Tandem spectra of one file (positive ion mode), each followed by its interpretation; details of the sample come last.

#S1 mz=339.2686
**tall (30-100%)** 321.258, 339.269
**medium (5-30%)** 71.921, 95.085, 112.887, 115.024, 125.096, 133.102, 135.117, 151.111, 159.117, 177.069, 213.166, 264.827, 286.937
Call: Best ion formula, uncertain: C24H35O+. Eluted at 5.0 min.
Peaks: 95.085: C7H11+; 125.096: C8H13O+; 133.102: C10H13+; 135.117: C10H15+; 151.111: C10H15O+ (loss of C14H20); 159.117: C12H15+ (loss of C12H20O); 321.258: C24H33+ (loss of H2O); 339.269: C24H35O+ precursor
Candidates for C24H34O [M+H]+, with the chance of each: 13% CC12CCC3C(CCC4CC(=C5C=CC=C5)CCC43C)C1CCC2O; 5% C=C1C(=CC=C2CCCC3(C)C(C(C)=O)CCC23)CC2(CC2)CC1C; 4% C=CCC12CCC(C=C)CC1=CCC1C3CCCC(=O)C3(C)CCC12; 78% not listed

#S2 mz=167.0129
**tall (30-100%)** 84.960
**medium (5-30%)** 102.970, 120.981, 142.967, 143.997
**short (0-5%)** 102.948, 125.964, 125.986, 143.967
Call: Likely inorganic or metal-containing ion. Eluted at 5.0 min.

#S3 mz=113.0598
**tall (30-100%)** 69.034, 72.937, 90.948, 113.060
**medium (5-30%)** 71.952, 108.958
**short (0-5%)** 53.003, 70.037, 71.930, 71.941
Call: The ion is C6H9O2+. Eluted at 4.9 min.

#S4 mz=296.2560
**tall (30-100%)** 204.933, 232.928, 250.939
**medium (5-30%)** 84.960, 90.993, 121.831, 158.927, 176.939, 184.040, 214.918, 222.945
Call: Likely inorganic or metal-containing ion. Eluted at 5.0 min.

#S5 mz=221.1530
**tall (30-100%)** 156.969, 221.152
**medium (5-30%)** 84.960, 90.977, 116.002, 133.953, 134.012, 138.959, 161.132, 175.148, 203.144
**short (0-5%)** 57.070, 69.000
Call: The ion is C14H21O2+. A better scan would help confirm this. Some main peaks are unassigned, so the spectrum may be mixed. Eluted at 4.9 min.

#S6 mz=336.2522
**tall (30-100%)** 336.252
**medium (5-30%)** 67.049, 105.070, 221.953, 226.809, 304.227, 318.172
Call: Best ion formula, uncertain: C20H34NO3+. Eluted at 5.0 min.
Peaks: 105.070: C8H9+; 304.227: C19H30NO2+ (loss of CH4O); 336.252: C20H34NO3+ precursor

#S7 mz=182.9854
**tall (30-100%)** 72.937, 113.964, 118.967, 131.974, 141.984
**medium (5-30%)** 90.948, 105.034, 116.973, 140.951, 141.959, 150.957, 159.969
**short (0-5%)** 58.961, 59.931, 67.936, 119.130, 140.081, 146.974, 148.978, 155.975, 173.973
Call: Likely inorganic or metal-containing ion. Eluted at 4.9 min.

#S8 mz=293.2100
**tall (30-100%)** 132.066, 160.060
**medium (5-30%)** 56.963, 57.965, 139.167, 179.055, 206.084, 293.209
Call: Not annotated. Eluted at 5.1 min.

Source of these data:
Sample origin: Homo sapiens
Acquired on: Q Exactive
Sample metadata: material: blood plasma; clinical group: healthy baseline; time: Visit1; sampling clock time: 8:05; method: C18 positive mode Q Exactive; extract: methanol-water (4:1)
Project: ONR Primary - Human-Plasma
